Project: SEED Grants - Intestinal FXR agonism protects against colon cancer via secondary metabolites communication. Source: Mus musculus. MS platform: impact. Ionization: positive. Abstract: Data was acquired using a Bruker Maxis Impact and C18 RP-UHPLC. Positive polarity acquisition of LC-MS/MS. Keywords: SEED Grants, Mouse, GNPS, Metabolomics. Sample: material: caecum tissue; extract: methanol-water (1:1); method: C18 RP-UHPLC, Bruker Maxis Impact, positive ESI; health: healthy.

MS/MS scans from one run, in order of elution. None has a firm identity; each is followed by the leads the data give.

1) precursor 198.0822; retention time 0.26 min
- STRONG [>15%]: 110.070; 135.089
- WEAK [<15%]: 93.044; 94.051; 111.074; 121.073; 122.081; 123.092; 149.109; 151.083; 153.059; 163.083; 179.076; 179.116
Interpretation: Low-mass fragments fit 123.092 C7H11N2+. No formula scored well. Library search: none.

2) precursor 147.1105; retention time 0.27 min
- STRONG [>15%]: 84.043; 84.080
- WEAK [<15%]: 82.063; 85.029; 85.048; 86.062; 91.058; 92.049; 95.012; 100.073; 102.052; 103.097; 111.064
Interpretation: Losses from the precursor: C2H7N to 102.052. Low-mass fragments fit 103.097 C3H11N4+, 84.080 C5H10N+. Possible markers: 84.080 (lysine or pipecolate immonium). No formula scored well. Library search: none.

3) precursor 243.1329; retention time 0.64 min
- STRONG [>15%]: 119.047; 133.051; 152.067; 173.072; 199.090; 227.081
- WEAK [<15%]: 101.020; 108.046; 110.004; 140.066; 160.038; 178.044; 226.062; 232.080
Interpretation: No formula scored well. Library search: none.

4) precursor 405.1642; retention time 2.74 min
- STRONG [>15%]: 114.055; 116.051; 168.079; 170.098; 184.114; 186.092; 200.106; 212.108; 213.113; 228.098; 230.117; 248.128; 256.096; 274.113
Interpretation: Low-mass fragments fit 114.055 C5H8NO2+. No formula scored well. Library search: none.

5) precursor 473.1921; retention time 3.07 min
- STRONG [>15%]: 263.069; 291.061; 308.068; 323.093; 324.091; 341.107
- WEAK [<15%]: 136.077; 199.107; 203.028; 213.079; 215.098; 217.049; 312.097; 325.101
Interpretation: No formula scored well. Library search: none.

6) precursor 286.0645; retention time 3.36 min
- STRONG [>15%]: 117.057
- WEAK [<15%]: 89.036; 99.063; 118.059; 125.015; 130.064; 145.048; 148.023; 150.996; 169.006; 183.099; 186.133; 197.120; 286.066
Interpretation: Ion formula probably C14H12N3O2S+. Estimated probability 0.53.
Peaks:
  m/z 117.057 C8H7N+•
  m/z 130.064 C9H8N+ (loss of C5H4N2O2S)
  m/z 169.006 C6H5N2O2S+ (loss of C8H7N)
  m/z 286.066 precursor

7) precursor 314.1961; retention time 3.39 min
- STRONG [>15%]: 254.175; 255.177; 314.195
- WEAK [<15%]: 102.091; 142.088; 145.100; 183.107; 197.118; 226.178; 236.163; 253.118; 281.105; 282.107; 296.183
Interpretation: Ion formula probably C16H28NO5+. This scan alone may not settle the call. Estimated probability 0.77.
Peaks:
  m/z 236.163 C14H22NO2+ (loss of C2H6O3)
  m/z 254.175 C14H24NO3+ (loss of C2H4O2)
  m/z 296.183 C16H26NO4+ (loss of H2O)
  m/z 314.195 precursor

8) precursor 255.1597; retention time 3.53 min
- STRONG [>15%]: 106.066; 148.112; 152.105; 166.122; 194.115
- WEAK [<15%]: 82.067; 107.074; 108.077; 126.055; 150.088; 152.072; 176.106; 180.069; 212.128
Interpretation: Low-mass fragments fit 148.112 C10H14N+, 106.066 C7H8N+. No formula scored well. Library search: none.

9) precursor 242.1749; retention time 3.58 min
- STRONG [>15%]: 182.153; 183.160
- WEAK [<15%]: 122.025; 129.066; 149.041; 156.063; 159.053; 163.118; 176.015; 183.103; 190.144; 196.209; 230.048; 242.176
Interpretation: C13H24NO3+; most likely C13H23NO3 as [M+H]+. No structure assigned. Estimated probability 0.79.
Peaks:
  m/z 182.153 C11H20NO+ (loss of C2H4O2)
  m/z 242.176 precursor

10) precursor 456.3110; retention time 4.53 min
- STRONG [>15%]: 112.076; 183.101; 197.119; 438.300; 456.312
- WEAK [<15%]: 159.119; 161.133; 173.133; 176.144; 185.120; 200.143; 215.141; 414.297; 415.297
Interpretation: Ion formula probably C28H42NO4+. Estimated probability 0.80.
Peaks:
  m/z 112.076 C6H10NO+
  m/z 161.133 C12H17+
  m/z 173.133 C13H17+
  m/z 183.101 C10H15O3+
  m/z 185.120 C13H15N+•
  m/z 197.119 C14H15N+•
  m/z 200.143 C14H18N+
  m/z 215.141 C15H19O+
  m/z 414.297 C26H40NO3+ (loss of C2H2O)
  m/z 438.300 C28H40NO3+ (loss of H2O)
  m/z 456.312 precursor
Possible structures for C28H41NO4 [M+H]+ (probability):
  CC12COC(Cc3ccccc3)OC1CCC1(C)C(CC(=O)N3CCCCC3)C(O)CCC21: 0.15
  CC(=O)NC(C)CCC(=O)C(C)=C1C(=O)CC2C3CC=C4CC(O)CCC4(C)C3CCC12C: 0.05
  none of these: 0.80

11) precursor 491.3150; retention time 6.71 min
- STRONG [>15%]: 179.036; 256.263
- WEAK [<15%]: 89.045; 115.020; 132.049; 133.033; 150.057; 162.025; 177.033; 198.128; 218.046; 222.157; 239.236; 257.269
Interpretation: No formula scored well. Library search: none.

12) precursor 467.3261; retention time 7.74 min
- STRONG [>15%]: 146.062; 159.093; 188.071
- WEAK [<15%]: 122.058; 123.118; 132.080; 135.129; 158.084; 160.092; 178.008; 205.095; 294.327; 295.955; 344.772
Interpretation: Tentatively the lipid FA 18:2 amide of tryptophan (C29H42N2O3, [M+H]+). This scan alone may not settle the call. Estimated probability 0.58.
Peaks:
  m/z 132.080 C9H10N+
  m/z 188.071 C11H10NO2+

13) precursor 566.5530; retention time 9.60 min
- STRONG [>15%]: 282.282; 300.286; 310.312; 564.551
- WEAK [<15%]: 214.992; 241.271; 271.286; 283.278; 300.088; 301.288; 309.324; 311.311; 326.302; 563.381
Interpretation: Ion formula probably C36H72NO3+. This scan alone may not settle the call. Some main peaks are unassigned, so the spectrum may be mixed.

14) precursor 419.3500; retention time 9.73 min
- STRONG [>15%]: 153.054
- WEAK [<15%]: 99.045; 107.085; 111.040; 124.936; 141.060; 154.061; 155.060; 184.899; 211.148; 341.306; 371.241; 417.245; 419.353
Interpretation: Ion formula probably C27H47O3+. This scan alone may not settle the call. Estimated probability 0.74.
Peaks:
  m/z 107.085 C8H11+
  m/z 153.054 C8H9O3+
  m/z 419.353 precursor
